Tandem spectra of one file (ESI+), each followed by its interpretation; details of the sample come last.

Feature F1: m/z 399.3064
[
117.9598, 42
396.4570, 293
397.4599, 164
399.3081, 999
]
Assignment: Best ion formula, uncertain: C28H40Na+. This ion alone may not settle the call. Eluted at 9.9 min.

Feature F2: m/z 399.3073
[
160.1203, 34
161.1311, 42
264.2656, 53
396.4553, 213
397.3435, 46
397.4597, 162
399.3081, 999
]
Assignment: Best ion formula, uncertain: C28H40Na+. This ion alone may not settle the call. Eluted at 9.9 min.

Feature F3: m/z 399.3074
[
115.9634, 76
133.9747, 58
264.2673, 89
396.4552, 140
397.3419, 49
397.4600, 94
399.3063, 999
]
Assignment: Best ion formula, uncertain: C28H40Na+. This ion alone may not settle the call. Eluted at 10.0 min.

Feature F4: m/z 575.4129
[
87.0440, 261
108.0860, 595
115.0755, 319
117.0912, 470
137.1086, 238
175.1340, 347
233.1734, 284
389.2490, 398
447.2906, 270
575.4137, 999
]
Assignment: Fragments with one fitting formula: 137.1086 C8H13N2+, 87.0440 C4H7O2+. Eluted at 10.2 min.

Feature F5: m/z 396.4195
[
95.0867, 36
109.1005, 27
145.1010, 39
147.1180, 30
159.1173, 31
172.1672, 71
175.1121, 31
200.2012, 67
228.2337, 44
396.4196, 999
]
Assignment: Best ion formula, uncertain: C26H54NO+. Eluted at 10.3 min.

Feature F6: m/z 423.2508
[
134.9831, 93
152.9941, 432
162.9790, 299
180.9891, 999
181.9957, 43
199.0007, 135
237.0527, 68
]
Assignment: Ion C20H40O7P+, likely [M+H]+ of C20H39O7P; structure open. This scan alone may not settle the call. Eluted at 10.3 min.
Fragment ions: 134.9831 = C3H4O4P+; 152.9941 = C3H6O5P+; 162.9790 = C4H4O5P+; 180.9891 = C4H6O6P+; 199.0007 = C4H8O7P+; 237.0527 = C8H14O6P+
Candidates for C20H39O7P [M+H]+, with the chance of each: 0.30 dibutyl 2-dibutoxyphosphorylbutanedioate, CCCCOC(=O)CC(C(=O)OCCCC)P(=O)(OCCCC)OCCCC; 0.11 (1,4-dioctoxy-1,4-dioxobutan-2-yl)phosphonic acid, CCCCCCCCOC(=O)CC(C(=O)OCCCCCCCC)P(=O)(O)O; 0.59 none of these

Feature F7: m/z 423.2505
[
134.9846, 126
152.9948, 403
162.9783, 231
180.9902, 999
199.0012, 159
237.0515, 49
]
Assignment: Tentatively dibutyl 2-dibutoxyphosphorylbutanedioate, CCCCOC(=O)CC(C(=O)OCCCC)P(=O)(OCCCC)OCCCC (C20H39O7P, [M+H]+). Eluted at 10.3 min.
Fragment ions: 134.9846 = C3H4O4P+; 152.9948 = C3H6O5P+; 162.9783 = C4H4O5P+; 180.9902 = C4H6O6P+; 199.0012 = C4H8O7P+; 237.0515 = C8H14O6P+
Candidates for C20H39O7P [M+H]+, with the chance of each: 0.64 dibutyl 2-dibutoxyphosphorylbutanedioate, CCCCOC(=O)CC(C(=O)OCCCC)P(=O)(OCCCC)OCCCC; 0.36 none of these

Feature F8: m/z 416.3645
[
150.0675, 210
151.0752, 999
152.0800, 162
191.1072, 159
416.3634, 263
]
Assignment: Candidate ion formulas, none certain: C26H46N3O+, score 0.48. Eluted at 10.4 min.

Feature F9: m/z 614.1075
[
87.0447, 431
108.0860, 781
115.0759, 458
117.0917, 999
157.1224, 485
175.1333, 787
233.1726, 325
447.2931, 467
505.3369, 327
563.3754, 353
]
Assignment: Fragments with one fitting formula: 87.0447 C4H7O2+. Eluted at 10.7 min.

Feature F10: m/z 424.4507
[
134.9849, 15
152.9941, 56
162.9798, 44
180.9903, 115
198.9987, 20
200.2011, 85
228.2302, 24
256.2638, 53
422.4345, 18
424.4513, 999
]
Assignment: The ion is C28H58NO+. This scan alone may not settle the call. Eluted at 10.9 min.

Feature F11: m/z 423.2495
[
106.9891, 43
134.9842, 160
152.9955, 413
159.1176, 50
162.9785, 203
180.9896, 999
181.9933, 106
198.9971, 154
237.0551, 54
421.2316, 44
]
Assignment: Tentatively dibutyl 2-dibutoxyphosphorylbutanedioate, CCCCOC(=O)CC(C(=O)OCCCC)P(=O)(OCCCC)OCCCC (C20H39O7P, [M+H]+). Eluted at 11.0 min.
Fragment ions: 106.9891 = C2H4O3P+; 134.9842 = C3H4O4P+; 152.9955 = C3H6O5P+; 159.1176 = C12H15+; 162.9785 = C4H4O5P+; 180.9896 = C4H6O6P+; 237.0551 = C8H14O6P+
Candidates for C20H39O7P [M+H]+, with the chance of each: 0.64 dibutyl 2-dibutoxyphosphorylbutanedioate, CCCCOC(=O)CC(C(=O)OCCCC)P(=O)(OCCCC)OCCCC; 0.36 none of these

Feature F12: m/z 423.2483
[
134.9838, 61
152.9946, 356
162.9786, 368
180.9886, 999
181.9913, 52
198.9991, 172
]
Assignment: Tentatively dibutyl 2-dibutoxyphosphorylbutanedioate, CCCCOC(=O)CC(C(=O)OCCCC)P(=O)(OCCCC)OCCCC (C20H39O7P, [M+H]+). Eluted at 11.0 min.
Fragment ions: 134.9838 = C3H4O4P+; 152.9946 = C3H6O5P+; 162.9786 = C4H4O5P+; 180.9886 = C4H6O6P+; 198.9991 = C4H8O7P+
Candidates for C20H39O7P [M+H]+, with the chance of each: 0.64 dibutyl 2-dibutoxyphosphorylbutanedioate, CCCCOC(=O)CC(C(=O)OCCCC)P(=O)(OCCCC)OCCCC; 0.36 none of these

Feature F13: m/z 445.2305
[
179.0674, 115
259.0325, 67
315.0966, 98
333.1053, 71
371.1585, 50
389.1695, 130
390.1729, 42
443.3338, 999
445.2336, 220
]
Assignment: Best ion formula, uncertain: C20H39NaO7P+. Much of the strong signal is not assigned to this ion. Eluted at 11.1 min.

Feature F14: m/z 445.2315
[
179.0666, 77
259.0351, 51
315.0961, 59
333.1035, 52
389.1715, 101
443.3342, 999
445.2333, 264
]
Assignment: The ion is C20H39NaO7P+. This ion alone may not settle the call. Much of the strong signal is not assigned to this ion. Eluted at 11.1 min.

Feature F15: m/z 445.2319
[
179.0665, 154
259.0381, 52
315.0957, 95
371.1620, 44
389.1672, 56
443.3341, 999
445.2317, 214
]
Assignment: The ion is C20H39NaO7P+. This ion alone may not settle the call. Much of the strong signal is not assigned to this ion. Eluted at 11.3 min.

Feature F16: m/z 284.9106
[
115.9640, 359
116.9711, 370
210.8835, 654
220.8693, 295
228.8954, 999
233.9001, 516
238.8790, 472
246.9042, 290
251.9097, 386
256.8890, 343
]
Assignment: Likely inorganic or metal-containing ion. Eluted at 11.4 min.

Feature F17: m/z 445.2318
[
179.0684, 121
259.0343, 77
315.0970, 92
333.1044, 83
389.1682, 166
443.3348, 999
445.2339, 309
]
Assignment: Best ion formula, uncertain: C20H39NaO7P+. Much of the strong signal is not assigned to this ion. Eluted at 11.6 min.

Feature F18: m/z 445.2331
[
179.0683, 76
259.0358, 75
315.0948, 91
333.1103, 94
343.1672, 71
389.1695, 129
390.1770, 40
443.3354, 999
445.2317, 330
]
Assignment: Best ion formula, uncertain: C20H39NaO7P+. Much of the strong signal is not assigned to this ion. Eluted at 11.8 min.

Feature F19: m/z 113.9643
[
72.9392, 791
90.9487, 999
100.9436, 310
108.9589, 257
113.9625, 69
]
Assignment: Likely inorganic or metal-containing ion. Eluted at 12.4 min.

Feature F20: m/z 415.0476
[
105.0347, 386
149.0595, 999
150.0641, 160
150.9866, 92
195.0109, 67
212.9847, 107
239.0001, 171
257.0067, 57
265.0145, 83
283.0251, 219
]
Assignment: Candidate ion formulas, none certain: C18H16NaO8S+, score 0.23. Eluted at 12.5 min.

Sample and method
Organism: Homo sapiens
Instrument: maXis
Preparation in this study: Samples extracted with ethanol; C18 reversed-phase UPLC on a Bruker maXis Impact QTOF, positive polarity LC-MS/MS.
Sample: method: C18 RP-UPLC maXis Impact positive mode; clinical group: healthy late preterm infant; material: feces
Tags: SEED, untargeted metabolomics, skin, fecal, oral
